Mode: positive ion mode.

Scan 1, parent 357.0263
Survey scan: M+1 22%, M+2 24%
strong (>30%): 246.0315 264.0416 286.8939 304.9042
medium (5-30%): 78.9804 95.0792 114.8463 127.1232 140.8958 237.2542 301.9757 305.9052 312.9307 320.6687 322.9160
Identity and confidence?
Reads as inorganic or metal-containing ion. Retention time: 735 s. Energy setting: 35.

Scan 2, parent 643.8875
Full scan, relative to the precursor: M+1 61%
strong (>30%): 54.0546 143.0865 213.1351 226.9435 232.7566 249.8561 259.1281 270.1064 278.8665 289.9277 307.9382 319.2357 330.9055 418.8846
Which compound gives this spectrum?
Reads as inorganic or metal-containing ion. Retention time: 757 s. Energy setting: 35.

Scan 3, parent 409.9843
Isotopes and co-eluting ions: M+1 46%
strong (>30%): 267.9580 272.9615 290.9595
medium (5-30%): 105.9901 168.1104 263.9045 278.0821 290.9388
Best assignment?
Reads as inorganic or metal-containing ion. Retention time: 766 s. Energy setting: 35.

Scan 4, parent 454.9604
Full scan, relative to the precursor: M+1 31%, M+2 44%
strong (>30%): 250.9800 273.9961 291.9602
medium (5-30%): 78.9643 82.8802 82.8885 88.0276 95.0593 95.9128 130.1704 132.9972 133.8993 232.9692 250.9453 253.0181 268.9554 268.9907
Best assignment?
Reads as inorganic or metal-containing ion. Retention time: 776 s. Energy setting: 35.

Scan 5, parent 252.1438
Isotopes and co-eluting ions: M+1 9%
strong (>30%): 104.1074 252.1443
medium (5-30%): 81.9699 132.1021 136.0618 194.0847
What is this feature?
Formula candidates: C10H22NO6+ (score 0.62, explains 57%). Under C10H22NO6+: peaks explained: 136.0618 C4H10NO4+, 132.1021 C6H14NO2+, 104.1074 C5H14NO+. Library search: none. Retention time: 779 s. Energy setting: 35.

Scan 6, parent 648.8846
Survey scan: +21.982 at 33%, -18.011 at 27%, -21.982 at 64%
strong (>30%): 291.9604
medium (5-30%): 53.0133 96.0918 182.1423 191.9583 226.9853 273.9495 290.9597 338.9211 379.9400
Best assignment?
Reads as inorganic or metal-containing ion. Retention time: 790 s. Energy setting: 35.

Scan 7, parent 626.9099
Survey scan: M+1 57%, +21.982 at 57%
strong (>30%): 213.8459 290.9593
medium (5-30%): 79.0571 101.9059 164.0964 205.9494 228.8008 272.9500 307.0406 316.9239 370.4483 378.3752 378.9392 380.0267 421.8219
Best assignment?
Reads as inorganic or metal-containing ion. Retention time: 793 s. Energy setting: 35.

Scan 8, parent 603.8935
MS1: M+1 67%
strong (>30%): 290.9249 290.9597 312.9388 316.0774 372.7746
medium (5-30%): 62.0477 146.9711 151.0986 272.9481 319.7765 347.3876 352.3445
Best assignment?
Reads as inorganic or metal-containing ion. Retention time: 794 s. Energy setting: 35.

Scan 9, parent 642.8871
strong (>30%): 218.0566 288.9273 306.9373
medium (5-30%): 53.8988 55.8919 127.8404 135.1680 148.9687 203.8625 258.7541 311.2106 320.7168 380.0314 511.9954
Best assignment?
Reads as inorganic or metal-containing ion. Retention time: 808 s. Energy setting: 35.

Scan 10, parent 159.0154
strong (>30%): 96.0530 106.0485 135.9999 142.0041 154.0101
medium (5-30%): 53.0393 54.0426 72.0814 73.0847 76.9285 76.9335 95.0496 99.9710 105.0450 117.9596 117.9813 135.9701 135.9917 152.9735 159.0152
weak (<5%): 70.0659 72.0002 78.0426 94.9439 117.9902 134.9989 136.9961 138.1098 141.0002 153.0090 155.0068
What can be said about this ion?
Formula: undetermined. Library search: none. The spectrum may be mixed. Retention time: 814 s. Energy setting: 35.

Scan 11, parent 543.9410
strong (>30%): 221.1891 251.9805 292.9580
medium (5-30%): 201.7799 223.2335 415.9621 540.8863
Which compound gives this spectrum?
Reads as inorganic or metal-containing ion. Retention time: 841 s. Energy setting: 35.

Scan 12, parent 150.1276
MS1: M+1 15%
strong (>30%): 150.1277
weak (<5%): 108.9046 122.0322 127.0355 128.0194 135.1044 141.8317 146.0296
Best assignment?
Composition C10H16N+; not identified further. Retention time: 846 s. Energy setting: 35.

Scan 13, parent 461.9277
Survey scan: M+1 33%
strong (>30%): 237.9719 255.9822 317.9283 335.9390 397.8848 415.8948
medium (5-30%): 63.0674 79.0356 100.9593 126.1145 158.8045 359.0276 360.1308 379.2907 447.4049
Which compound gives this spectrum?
Reads as inorganic or metal-containing ion. Retention time: 877 s. Energy setting: 35.

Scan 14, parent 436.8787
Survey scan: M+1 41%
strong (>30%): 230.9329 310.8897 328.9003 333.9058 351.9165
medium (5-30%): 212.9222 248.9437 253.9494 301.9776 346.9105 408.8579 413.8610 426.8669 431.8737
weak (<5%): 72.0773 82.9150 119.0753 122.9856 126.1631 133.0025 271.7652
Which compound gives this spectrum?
Reads as inorganic or metal-containing ion. Retention time: 893 s. Energy setting: 35.

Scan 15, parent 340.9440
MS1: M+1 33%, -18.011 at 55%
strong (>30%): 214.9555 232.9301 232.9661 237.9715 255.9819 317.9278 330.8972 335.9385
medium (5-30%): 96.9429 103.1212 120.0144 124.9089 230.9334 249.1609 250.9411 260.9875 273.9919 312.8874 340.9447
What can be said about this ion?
Reads as inorganic or metal-containing ion. Retention time: 893 s. Energy setting: 35.

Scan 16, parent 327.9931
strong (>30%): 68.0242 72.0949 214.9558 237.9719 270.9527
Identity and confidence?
Reads as inorganic or metal-containing ion. Retention time: 894 s. Energy setting: 35.

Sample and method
Instrument: Q Exactive
Latitude and longitude as deposited: 48.15 N, 123.01 W
Treatment: 13C7,15N-labelled homarine
Method: HILIC positive mode DDA
Time: 0 hours
Dose: 90 nM
Setting: Puget Sound seawater, 8 m depth, summer
Material: marine particulate matter on filter
Data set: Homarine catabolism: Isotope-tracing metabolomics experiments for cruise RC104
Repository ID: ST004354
